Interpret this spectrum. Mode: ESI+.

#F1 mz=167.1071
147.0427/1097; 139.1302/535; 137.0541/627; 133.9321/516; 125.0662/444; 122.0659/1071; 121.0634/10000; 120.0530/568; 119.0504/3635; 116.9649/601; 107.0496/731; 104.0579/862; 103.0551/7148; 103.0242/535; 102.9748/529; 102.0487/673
Ion formula probably C10H15O2+. Confidence 0.74. Elutes at 172 s.
Peak assignments: 103.0551 = C8H7+ loss of C2H8O2; 107.0496 = C7H7O+ loss of C3H8O; 121.0634 = C8H9O+ loss of C2H6O

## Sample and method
Source given for the study: animalia
Acquired on: maXis
Preparation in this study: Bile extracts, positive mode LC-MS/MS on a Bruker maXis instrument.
Method: positive mode LC-MS/MS, maXis
Material: bile
Title: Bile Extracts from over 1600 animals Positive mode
